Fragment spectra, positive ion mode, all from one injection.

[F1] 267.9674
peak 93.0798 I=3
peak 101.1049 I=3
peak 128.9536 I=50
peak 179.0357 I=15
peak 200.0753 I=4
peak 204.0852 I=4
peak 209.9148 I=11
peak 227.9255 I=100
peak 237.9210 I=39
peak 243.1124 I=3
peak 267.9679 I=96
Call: Likely inorganic or metal-containing ion. (p = 0.80). tR 26 s.

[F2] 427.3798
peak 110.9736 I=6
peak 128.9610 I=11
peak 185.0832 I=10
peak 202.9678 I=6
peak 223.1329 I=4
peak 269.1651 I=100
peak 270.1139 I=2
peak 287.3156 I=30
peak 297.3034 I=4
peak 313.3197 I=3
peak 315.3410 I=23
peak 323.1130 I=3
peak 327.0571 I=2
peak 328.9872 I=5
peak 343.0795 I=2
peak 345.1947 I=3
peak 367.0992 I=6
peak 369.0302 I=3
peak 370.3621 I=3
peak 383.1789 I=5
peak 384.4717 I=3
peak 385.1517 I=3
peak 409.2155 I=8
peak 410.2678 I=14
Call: Tentative composition C26H51O4+. A better scan would help confirm this. Much of the strong signal is not assigned to this ion. tR 33 s.

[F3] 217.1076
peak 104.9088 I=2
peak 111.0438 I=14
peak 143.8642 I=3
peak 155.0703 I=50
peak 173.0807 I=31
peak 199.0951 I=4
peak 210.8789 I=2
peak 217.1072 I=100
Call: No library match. Tentative formulas, best first: C10H17O5+ (score 0.75, explains 71%). If right, neutral C10H16O5, [M+H]+. Assuming C10H17O5+: fragments: 173.0807 C8H13O4+, 155.0703 C8H11O3+, 111.0438 C6H7O2+. tR 88 s.

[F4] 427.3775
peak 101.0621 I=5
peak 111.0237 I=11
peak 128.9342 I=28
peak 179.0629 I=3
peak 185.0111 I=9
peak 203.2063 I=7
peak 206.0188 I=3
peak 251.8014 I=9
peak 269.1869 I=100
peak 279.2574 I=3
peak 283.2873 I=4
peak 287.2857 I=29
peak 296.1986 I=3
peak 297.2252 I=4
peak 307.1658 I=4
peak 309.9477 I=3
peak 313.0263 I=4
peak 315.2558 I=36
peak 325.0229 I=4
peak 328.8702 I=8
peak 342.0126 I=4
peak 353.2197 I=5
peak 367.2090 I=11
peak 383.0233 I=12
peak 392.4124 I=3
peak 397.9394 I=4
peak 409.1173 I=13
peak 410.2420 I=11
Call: Tentative composition C26H51O4+. A better scan would help confirm this. Much of the strong signal is not assigned to this ion. tR 99 s.

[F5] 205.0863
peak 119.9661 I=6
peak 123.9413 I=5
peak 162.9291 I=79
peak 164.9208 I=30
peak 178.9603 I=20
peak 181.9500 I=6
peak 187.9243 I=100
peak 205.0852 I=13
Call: Likely inorganic or metal-containing ion. (p = 0.80). tR 135 s.

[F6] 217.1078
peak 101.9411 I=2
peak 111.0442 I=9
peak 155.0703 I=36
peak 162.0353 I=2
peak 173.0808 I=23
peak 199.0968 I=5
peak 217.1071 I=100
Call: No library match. Tentative formulas, best first: C10H17O5+ (score 0.82, explains 85%). If right, neutral C10H16O5, [M+H]+. Assuming C10H17O5+: assigned ions: 199.0968 C10H15O4+, 173.0808 C8H13O4+, 155.0703 C8H11O3+, 111.0442 C6H7O2+. Losses from the precursor: H2O to 199.0968. tR 147 s.

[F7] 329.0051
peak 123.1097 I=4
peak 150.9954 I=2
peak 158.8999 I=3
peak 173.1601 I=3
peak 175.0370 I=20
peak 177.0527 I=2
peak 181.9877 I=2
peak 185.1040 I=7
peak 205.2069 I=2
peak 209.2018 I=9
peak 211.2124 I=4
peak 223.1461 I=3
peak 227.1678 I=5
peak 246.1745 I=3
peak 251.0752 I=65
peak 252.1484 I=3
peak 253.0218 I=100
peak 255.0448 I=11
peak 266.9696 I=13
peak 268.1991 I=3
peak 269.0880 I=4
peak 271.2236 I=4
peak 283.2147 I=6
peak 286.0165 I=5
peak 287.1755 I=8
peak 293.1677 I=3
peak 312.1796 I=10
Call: Tentative composition C9H19Cl3O4P+. What was isolated is the M+2 isotope of that ion. tR 154 s.

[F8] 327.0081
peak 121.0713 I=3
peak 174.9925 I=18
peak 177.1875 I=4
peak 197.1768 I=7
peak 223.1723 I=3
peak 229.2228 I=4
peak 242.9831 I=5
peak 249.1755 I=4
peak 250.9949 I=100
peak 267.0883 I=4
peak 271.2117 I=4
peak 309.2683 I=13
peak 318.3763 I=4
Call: C9H19Cl3O4P+; most likely C9H18Cl3O4P as [M+H]+. No structure assigned. Much of the strong signal is not assigned to this ion. tR 154 s.

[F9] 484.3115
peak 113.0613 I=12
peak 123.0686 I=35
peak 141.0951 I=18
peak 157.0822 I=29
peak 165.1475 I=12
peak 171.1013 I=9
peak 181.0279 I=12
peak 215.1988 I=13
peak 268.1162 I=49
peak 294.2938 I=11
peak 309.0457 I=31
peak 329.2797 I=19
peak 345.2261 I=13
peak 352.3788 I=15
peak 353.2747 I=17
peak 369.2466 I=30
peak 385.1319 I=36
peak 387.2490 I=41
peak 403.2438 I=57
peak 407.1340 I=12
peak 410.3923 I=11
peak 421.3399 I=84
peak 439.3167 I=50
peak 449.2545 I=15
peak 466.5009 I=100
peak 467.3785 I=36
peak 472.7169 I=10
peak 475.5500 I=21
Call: Tentative composition C22H46NO10+. A better scan would help confirm this. Much of the strong signal is not assigned to this ion. tR 185 s.

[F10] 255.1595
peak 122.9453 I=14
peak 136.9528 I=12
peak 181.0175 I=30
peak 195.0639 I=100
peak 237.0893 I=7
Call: Composition C14H23O4+; not identified further. A better scan would help confirm this. Much of the strong signal is not assigned to this ion. tR 198 s.

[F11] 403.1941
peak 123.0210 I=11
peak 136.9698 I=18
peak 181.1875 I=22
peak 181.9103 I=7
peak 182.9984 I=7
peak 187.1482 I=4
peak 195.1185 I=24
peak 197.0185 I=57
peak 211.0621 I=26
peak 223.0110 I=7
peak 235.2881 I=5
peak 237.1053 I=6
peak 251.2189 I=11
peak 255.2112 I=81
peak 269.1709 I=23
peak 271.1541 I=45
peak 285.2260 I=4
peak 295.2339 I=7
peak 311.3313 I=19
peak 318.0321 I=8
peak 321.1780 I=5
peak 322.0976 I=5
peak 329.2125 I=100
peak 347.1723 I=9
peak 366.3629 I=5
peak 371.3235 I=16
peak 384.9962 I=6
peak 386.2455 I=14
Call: Tentative composition C17H32NaO9+. A better scan would help confirm this. Much of the strong signal is not assigned to this ion. tR 202 s.

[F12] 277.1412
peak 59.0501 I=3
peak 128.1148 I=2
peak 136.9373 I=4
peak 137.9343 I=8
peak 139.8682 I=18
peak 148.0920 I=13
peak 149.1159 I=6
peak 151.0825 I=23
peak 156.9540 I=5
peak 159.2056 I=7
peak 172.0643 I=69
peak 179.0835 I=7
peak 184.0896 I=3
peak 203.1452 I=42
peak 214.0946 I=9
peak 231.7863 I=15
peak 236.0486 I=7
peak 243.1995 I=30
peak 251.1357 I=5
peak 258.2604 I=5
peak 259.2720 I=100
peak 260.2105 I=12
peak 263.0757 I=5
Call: Tentative composition C14H22NaO4+. Another ion of the same compound would help confirm this. Much of the strong signal is not assigned to this ion. tR 204 s.

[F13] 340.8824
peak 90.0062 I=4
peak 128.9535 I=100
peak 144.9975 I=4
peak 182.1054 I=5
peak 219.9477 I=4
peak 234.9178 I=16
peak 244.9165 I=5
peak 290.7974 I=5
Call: Likely inorganic or metal-containing ion. (p = 0.65). tR 210 s.

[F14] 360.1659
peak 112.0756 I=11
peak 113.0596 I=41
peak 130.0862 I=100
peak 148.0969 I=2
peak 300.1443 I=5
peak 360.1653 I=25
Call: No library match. Tentative formulas, best first: C16H26NO8+ (score 0.66, explains 100%). Assuming C16H26NO8+: peaks explained: 300.1443 C14H22NO6+, 113.0596 C6H9O2+. tR 227 s.

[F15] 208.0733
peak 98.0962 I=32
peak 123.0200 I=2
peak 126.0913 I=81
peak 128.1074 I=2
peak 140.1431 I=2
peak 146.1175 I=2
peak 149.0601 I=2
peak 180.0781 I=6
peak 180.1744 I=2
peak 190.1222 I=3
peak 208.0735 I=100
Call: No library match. Tentative formulas, best first: C7H15NO4P+ (score 0.50, explains 70%). By mass alone: 126.0913 C7H12NO+, 98.0962 C6H12N+. tR 236 s.

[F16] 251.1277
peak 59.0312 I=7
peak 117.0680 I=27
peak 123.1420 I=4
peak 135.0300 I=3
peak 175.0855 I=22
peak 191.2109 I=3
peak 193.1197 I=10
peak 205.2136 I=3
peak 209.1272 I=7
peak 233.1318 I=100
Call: Composition C14H19O4+; not identified further. A better scan would help confirm this. Much of the strong signal is not assigned to this ion. tR 238 s.

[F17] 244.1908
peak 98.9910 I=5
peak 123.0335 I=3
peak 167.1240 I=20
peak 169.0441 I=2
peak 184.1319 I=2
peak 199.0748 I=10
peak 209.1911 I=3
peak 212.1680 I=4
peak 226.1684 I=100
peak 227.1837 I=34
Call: Tentative composition C13H26NO3+. Much of the strong signal is not assigned to this ion. tR 254 s.

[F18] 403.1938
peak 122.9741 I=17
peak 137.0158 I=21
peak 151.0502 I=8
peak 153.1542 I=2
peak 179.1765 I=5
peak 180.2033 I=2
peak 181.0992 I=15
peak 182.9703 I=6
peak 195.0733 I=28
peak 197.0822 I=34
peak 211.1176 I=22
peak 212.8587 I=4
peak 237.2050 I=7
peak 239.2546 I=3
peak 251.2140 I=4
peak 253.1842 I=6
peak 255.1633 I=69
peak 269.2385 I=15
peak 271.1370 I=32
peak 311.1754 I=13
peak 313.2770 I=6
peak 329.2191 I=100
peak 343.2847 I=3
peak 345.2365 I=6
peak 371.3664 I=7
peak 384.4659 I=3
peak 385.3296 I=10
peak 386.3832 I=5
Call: Tentative composition C17H32NaO9+. A better scan would help confirm this. Much of the strong signal is not assigned to this ion. tR 266 s.

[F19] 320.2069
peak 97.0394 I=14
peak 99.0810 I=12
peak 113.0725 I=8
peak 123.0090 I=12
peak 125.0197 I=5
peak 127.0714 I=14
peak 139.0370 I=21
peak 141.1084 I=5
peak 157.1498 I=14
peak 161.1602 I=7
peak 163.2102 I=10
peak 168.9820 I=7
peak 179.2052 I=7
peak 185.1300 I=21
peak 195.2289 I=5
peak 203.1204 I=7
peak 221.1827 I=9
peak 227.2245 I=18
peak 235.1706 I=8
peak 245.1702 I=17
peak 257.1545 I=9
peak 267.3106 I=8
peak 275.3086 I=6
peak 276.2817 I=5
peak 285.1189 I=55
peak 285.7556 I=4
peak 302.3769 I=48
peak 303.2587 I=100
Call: Tentative composition C15H30NO6+. A better scan would help confirm this. Much of the strong signal is not assigned to this ion. tR 273 s.

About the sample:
Species: Homo sapiens
Acquired on: LTQ Orbitrap Velos
Material: primary lung fibroblasts
Treatment: mock infection (no virus)
Time: 36 h
Method: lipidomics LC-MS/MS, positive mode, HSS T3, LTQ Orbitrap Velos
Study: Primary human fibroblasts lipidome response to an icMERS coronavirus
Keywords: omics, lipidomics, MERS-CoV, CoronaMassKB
